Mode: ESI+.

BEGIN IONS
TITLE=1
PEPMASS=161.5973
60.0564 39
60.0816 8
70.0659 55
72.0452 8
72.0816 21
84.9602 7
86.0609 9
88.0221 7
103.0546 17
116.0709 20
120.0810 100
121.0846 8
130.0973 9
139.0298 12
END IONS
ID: No confident match or formula. tR 1.4 min.

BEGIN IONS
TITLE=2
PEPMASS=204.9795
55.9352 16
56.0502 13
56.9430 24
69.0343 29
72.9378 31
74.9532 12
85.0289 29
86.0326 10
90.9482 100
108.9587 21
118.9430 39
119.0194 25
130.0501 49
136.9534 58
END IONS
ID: Reads as inorganic or metal-containing ion. (p = 0.80). tR 1.7 min.

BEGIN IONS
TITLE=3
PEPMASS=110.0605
55.0551 3 C4H7+ (C2HNO lost)
72.9380 3
82.0658 11 C5H8N+ (CO lost)
83.0498 3 C5H7O+ (HCN lost)
87.0046 4
110.0605 100 C6H8NO+ precursor
END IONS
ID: C6H8NO+; most likely C6H7NO as [M+H]+. No structure assigned. (p = 0.74). tR 1.8 min.

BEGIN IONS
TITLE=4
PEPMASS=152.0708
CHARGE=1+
78.9975 5
79.0550 5 C6H7+ (C2H3NO2 lost)
86.9203 5
92.9005 7
96.0815 8 C6H10N+ (C2O2 lost)
97.0083 44
106.0658 9 C7H8N+ (CH2O2 lost)
106.9925 15
110.0605 100 C6H8NO+ (C2H2O lost)
124.0758 6 C7H10NO+ (CO lost)
125.0031 23
129.0208 6
134.0599 17 C8H8NO+ (H2O lost)
152.0707 54 C8H10NO2+ precursor
END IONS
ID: Tentatively Acetaminophen, CC(=O)Nc1ccc(O)cc1 or a related isomer (C8H9NO2, [M+H]+). (p = 0.65). tR 2.7 min.
Candidates for C8H9NO2 [M+H]+, with the chance of each: 0.42 Acetaminophen, CC(=O)Nc1ccc(O)cc1; 0.58 none of these

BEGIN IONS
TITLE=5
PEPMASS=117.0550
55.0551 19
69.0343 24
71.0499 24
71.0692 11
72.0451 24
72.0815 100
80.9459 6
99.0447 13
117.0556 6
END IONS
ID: C5H9O3+; most likely C5H8O3 as [M+H]+. No structure assigned. Some main peaks are unassigned, so the spectrum may be mixed. tR 3.0 min.

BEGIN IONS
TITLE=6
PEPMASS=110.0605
55.0552 3 C4H7+ (C2HNO lost)
57.0806 3
82.0657 11 C5H8N+ (CO lost)
110.0604 100 C6H8NO+ precursor
END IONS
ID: C6H8NO+; most likely C6H7NO as [M+H]+. No structure assigned. This scan alone may not settle the call. (p = 0.79). tR 3.1 min.
Candidates for C6H7NO [M+H]+, with the chance of each: 0.13 Cn1cccc1C=O; 0.06 5-methyl-2-methylidene-1H-pyrrol-3-one, C=C1NC(C)=CC1=O; 0.04 6-Methyl-3-hydroxypyridine, Cc1ccc(O)cn1; 0.04 2-methyl-1,3-oxazepine, CC1=NC=CC=CO1; 0.03 5,6-dihydro-4H-furo[2,3-b]pyrrole, c1cc2c(o1)NCC2; 0.70 none of these

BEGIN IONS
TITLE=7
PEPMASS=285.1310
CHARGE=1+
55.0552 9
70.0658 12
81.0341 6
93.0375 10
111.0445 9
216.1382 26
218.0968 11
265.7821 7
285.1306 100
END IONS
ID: Low-mass fragments fit 81.0341 C5H5O+, 70.0658 C4H8N+, 55.0552 C4H7+. tR 5.3 min.

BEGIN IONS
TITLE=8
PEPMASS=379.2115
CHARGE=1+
72.0813 9
97.0654 7 C6H9O+
105.0705 7 C8H9+
121.0650 40 C8H9O+
123.0808 8 C8H11O+
143.0855 7 C11H11+
145.1012 6 C11H13+
147.1176 7 C11H15+
157.1007 6
163.1115 6 C11H15O+
215.0087 6
216.0983 6
279.1740 6 C20H23O+
379.2119 100 C21H31O6+ precursor
END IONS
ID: C21H31O6+; most likely C21H30O6 as [M+H]+. No structure assigned. (p = 0.72). tR 5.4 min.
Candidates for C21H30O6 [M+H]+, with the chance of each: 0.13 CC12CCC(=O)C=C1CCC1C2C(O)CC23COC(O)(CO)C2(O)CCC13; 0.10 18-hydroxycortisol, CC12CCC(=O)C=C1CCC1C2C(O)CC2(CO)C1CCC2(O)C(=O)CO; 0.09 CC12CCC(=O)C=C1CCC1C2C(O)CC2(C)C1CC(O)C2C(O)C(=O)O; 0.08 CC12CCC(=O)C=C1CCC1C2C(O)CC2(C)C(O)(C(=O)CO)CCC12O; 0.07 CC12CCC(=O)C=C1CCC1C2C(O)CC2(C)C1CC(O)C2(O)C(=O)CO; 0.53 none of these

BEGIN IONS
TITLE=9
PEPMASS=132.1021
58.0660 5 C3H8N+ (C3H6O2 lost)
69.0706 12 C5H9+ (CH5NO2 lost)
77.0229 4
82.9555 4
86.0603 6 C4H8NO+ (C2H6O lost)
86.0970 100 C5H12N+ (CH2O2 lost)
114.9649 6
115.9647 7
END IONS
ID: Tentatively Isoleucine, CCC(C)C(N)C(=O)O or a related isomer (C6H13NO2, [M+H]+). Class: Carboxylic acids and derivatives. (p = 0.52). tR 5.6 min.
Candidates for C6H13NO2 [M+H]+, with the chance of each: 0.52 Isoleucine, CCC(C)C(N)C(=O)O; 0.09 Leucine, CC(C)CC(N)C(=O)O; 0.03 Norleucine, CCCCC(N)C(=O)O; 0.36 none of these

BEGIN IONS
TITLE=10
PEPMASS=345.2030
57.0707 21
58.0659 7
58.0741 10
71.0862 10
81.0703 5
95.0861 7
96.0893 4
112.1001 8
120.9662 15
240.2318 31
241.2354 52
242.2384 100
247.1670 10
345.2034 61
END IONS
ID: Low-mass fragments fit 95.0861 C7H11+, 71.0862 C5H11+, 58.0659 C3H8N+, 57.0707 C4H9+. tR 7.3 min.

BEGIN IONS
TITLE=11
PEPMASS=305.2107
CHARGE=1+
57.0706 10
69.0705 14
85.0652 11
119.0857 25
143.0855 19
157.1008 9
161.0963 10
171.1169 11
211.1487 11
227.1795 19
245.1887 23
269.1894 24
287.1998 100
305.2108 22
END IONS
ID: C19H29O3+; most likely C19H28O3 as [M+H]+. No structure assigned. tR 7.4 min.

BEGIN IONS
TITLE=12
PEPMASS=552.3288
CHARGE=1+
60.0816 16 C3H10N+
71.0737 5
86.0970 49 C5H12N+
104.1074 6 C5H14NO+
125.0000 22 C2H6O4P+
184.0732 100 C5H15NO4P+
518.3229 5
534.3217 8 C26H49NO8P+ (H2O lost)
552.3291 12 C26H51NO9P+ precursor
END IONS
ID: Tentatively the lipid LPC 18:2;O2 (C26H50NO9P, [M+H]+). (p = 0.88). tR 7.4 min.

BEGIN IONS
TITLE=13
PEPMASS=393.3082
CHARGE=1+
54.0452 3
57.0707 6 C4H9+
69.0014 4
71.0861 4 C5H11+
117.8472 3
126.0526 23 C4H9NNaO2+
189.9638 3
193.0903 3
208.0995 3
268.2636 12 C17H34NO+
290.2458 12 C17H33NNaO+
335.3033 17 C19H40N2NaO+ (C2H2O2 lost)
376.2591 4
393.3083 100 C21H42N2NaO3+ precursor
END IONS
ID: [M+Na]+ of C21H42N2O3; probably Myristamidopropyl betaine, CCCCCCCCCCCCCC(=O)NCCC[N+](C)(C)CC(=O)[O-] or a near isomer. Class: Carboxylic acids and derivatives. (p = 0.71). tR 8.8 min.
Candidates for C21H42N2O3 [M+Na]+, with the chance of each: 0.71 Myristamidopropyl betaine, CCCCCCCCCCCCCC(=O)NCCC[N+](C)(C)CC(=O)[O-]; 0.29 none of these

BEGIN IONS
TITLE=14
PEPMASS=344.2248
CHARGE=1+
55.0186 69 C3H3O+
57.0707 92 C4H9+
67.8846 15
71.0862 44 C5H11+
73.0290 100 C3H5O2+
77.0061 7 C2H5OS+
85.1017 23 C6H13+
86.0972 7 C5H12N+
105.0008 49 C3H5O2S+
158.0271 21 C6H8NO2S+
165.1918 7
184.0734 27
264.2696 15 C18H34N+ (SO3 lost)
265.2725 8
END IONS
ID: Ion formula probably C18H34NO3S+. (p = 0.72). tR 13.0 min.
Candidates for C18H33NO3S [M+H]+, with the chance of each: 0.15 CCCCCCCCCCCCOC(=O)CCS(=O)CCC#N (in silico); 0.85 none of these

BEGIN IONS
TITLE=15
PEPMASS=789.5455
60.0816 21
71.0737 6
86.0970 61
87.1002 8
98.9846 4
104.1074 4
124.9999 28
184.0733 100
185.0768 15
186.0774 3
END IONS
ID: Low-mass fragments fit 86.0970 C5H12N+, 60.0816 C3H10N+. tR 13.0 min.

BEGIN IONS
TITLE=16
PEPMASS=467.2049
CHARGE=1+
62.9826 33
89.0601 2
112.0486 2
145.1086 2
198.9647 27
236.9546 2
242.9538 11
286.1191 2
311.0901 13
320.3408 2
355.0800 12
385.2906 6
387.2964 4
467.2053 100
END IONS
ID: Low-mass fragments fit 145.1086 C5H13N4O+, 89.0601 C4H9O2+. tR 14.4 min.

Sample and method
Organism or sample type: Mus musculus domesticus
Instrument: Q Exactive
Sample: material: serum
Dataset: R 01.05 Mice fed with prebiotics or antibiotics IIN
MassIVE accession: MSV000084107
